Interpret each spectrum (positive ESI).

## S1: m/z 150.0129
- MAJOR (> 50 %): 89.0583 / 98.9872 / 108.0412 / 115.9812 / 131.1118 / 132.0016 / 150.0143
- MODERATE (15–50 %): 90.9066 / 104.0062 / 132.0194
Precursor loses H2O to 132.0016, CH2O2 to 104.0062. Retention time: 61 s.

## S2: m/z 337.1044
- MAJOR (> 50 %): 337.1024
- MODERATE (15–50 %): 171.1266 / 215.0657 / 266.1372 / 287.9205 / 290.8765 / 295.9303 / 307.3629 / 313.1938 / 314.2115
Best ion formula, uncertain: C18H18NaO5+. This ion alone may not settle the call. Some main peaks are unassigned, so the spectrum may be mixed. Retention time: 94 s.

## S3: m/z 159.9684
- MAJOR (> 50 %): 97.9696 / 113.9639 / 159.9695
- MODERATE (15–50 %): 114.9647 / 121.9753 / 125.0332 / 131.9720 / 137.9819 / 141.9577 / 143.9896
Precursor loses H2O to 141.9577, CH2O2 to 113.9639. Retention time: 105 s.

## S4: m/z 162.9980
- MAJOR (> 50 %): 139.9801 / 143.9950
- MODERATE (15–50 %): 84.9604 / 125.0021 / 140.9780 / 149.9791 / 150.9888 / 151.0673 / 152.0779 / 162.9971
Likely inorganic or metal-containing ion. A better scan would help confirm this. Estimated probability 0.71. Retention time: 135 s.

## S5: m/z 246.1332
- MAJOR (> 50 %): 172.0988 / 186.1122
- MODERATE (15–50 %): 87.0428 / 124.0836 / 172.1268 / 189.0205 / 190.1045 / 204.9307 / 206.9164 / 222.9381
Best ion formula, uncertain: C11H20NO5+. A better scan would help confirm this. Some main peaks are unassigned, so the spectrum may be mixed. Retention time: 171 s.

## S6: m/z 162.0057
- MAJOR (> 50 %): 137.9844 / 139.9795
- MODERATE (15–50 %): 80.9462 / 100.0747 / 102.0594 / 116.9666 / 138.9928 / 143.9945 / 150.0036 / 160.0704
Precursor loses H2O to 143.9945. Retention time: 198 s.

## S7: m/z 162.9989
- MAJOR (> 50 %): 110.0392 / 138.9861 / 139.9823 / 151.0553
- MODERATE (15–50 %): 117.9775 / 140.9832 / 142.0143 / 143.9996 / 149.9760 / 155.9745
Precursor loses CH3NO to 117.9775. Retention time: 210 s.

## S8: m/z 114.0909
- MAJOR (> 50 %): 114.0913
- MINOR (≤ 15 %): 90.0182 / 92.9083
Ion formula C6H12NO+; adduct and structure open. A better scan would help confirm this. Retention time: 217 s.

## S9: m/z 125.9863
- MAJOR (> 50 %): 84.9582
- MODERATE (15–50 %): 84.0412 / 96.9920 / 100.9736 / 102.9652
Likely inorganic or metal-containing ion. A better scan would help confirm this. Estimated probability 0.70. Retention time: 219 s.

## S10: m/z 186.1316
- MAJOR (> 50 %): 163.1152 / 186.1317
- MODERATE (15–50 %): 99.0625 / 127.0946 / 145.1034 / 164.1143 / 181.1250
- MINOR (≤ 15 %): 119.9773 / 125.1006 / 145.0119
Unassigned. Retention time: 247 s.

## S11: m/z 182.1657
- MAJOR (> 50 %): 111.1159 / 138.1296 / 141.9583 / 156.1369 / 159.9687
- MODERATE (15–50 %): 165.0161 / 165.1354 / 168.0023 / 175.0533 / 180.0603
Best ion formula, uncertain: C10H20N3+. Some main peaks are unassigned, so the spectrum may be mixed. Retention time: 264 s.

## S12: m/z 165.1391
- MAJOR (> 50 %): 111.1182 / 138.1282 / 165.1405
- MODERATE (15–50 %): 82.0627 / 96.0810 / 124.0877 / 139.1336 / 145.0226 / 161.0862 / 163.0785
C10H17N2+; most likely C10H16N2 as [M+H]+. No structure assigned. Retention time: 265 s.

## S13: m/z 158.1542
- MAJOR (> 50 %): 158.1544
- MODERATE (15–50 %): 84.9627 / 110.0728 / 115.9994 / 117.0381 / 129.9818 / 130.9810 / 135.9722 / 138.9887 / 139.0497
Best ion formula, uncertain: C9H20NO+. Some main peaks are unassigned, so the spectrum may be mixed. Retention time: 272 s.

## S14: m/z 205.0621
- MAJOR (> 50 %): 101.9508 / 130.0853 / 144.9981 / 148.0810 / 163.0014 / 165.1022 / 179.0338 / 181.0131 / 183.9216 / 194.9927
Best ion formula, uncertain: C13H10NaO+. This ion alone may not settle the call. Some main peaks are unassigned, so the spectrum may be mixed. Retention time: 310 s.

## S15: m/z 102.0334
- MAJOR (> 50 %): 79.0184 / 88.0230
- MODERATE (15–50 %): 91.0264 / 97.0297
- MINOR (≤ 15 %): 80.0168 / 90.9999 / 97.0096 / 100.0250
No annotation. Retention time: 312 s.

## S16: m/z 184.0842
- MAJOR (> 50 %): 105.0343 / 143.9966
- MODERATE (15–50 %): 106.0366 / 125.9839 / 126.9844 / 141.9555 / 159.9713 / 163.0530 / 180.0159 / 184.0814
Best ion formula, uncertain: C13H11O+. The selected precursor is its M+1 isotope peak. Retention time: 316 s.

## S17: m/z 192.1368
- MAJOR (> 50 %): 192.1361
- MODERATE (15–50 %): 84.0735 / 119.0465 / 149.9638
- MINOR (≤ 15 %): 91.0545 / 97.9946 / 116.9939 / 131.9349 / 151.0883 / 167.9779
Fragments with one fitting formula: 91.0545 C7H7+. Commonly read as 91.0545 (benzyl or tropylium), though other structures fit. Retention time: 331 s.

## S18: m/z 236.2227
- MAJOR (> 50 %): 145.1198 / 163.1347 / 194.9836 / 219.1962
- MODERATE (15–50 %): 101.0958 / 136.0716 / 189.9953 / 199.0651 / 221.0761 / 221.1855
Best ion formula, uncertain: C12H30NO3+. Some main peaks are unassigned, so the spectrum may be mixed. Retention time: 335 s.

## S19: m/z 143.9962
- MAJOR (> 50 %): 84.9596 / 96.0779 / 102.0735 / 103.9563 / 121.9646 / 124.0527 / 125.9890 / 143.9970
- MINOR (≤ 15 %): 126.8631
Likely inorganic or metal-containing ion. A better scan would help confirm this. Estimated probability 0.67. Retention time: 337 s.

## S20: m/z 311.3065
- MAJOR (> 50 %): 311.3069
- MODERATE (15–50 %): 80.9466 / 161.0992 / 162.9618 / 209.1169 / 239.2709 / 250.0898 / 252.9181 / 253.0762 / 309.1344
Best ion formula, uncertain: C19H39N2O+. A better scan would help confirm this. Some main peaks are unassigned, so the spectrum may be mixed. Retention time: 353 s.

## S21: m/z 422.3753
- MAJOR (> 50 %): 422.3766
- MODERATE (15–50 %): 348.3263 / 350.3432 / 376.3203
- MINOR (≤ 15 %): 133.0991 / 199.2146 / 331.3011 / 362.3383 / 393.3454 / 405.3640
Candidate ion formulas, none certain: C25H48N3O2+ 0.10. Retention time: 364 s.

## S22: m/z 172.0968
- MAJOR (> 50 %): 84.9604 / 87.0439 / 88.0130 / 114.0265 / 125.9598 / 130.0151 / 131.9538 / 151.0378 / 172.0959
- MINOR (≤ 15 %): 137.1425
Ion formula C8H14NO3+; adduct and structure open. A better scan would help confirm this. Some main peaks are unassigned, so the spectrum may be mixed. Retention time: 369 s.

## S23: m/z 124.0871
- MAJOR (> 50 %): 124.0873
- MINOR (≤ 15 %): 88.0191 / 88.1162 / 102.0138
Best ion formula, uncertain: C6H10N3+. Retention time: 375 s.

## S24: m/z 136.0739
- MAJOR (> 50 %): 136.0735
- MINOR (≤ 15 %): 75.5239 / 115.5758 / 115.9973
Best ion formula, uncertain: C6H11NNaO+. A better scan would help confirm this. Retention time: 402 s.

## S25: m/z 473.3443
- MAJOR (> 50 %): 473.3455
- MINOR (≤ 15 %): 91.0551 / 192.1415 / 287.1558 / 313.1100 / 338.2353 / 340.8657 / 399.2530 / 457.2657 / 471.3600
Best ion formula, uncertain: C24H50NaO7+. This ion alone may not settle the call. Retention time: 411 s.

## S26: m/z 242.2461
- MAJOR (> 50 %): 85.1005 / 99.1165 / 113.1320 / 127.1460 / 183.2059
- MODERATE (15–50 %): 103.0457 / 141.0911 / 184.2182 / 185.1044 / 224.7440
Fragments with one fitting formula: 113.1320 C8H17+, 99.1165 C7H15+, 85.1005 C6H13+. Retention time: 412 s.

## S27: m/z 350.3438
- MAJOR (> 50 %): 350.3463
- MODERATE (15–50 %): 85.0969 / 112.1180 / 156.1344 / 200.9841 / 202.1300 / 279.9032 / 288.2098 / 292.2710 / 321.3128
Unassigned. Retention time: 416 s.

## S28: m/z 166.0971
- MAJOR (> 50 %): 124.0869 [C6H10N3+] / 166.0982 [C8H12N3O+ precursor]
- MODERATE (15–50 %): 124.0393 / 125.0837 / 150.0523
- MINOR (≤ 15 %): 122.0830 / 125.9286 / 143.1868
C8H12N3O+; most likely C8H11N3O as [M+H]+. No structure assigned. A better scan would help confirm this. Estimated probability 0.81. Retention time: 438 s.

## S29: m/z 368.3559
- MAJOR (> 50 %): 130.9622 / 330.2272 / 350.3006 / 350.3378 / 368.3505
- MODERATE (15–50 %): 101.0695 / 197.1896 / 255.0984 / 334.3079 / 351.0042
Best ion formula, uncertain: C23H46NO2+. A better scan would help confirm this. Some main peaks are unassigned, so the spectrum may be mixed. Retention time: 446 s.

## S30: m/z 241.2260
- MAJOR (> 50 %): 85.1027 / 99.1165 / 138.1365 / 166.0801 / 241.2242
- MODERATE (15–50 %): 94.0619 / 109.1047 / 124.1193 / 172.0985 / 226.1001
Fragments with one fitting formula: 99.1165 C7H15+. Retention time: 460 s.

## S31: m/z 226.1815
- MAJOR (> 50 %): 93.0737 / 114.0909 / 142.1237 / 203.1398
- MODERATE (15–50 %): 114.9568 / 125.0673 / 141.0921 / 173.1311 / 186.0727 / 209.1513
C13H24NO2+; most likely C13H23NO2 as [M+H]+. No structure assigned. Retention time: 467 s.

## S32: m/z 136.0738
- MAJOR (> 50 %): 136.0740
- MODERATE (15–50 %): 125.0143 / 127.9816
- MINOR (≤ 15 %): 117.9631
Best ion formula, uncertain: C6H11NNaO+. This ion alone may not settle the call. Retention time: 474 s.

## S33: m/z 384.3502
- MAJOR (> 50 %): 338.3444 [C22H44NO+]
- MODERATE (15–50 %): 339.3486
- MINOR (≤ 15 %): 95.0848 [C7H11+] / 97.0654 [C6H9O+] / 111.1173 [C8H15+] / 124.1246 / 125.0982 / 128.1094 / 304.3109 / 321.3161 [C22H41O+]
Best ion formula, uncertain: C23H46NO3+. Estimated probability 0.81. Retention time: 476 s.

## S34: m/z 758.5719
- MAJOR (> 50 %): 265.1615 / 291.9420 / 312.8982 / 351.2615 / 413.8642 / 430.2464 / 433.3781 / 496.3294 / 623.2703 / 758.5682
Tentatively the lipid PC 34:2 (C42H80NO8P, [M+H]+). Retention time: 485 s.

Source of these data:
Listed for the study as a whole: Homo sapiens, environmental samples
Instrument: maXis
Preparation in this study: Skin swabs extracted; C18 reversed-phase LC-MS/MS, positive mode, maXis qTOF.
Sample: material: hand wipe; method: C18 reversed-phase, positive mode, maXis
Project: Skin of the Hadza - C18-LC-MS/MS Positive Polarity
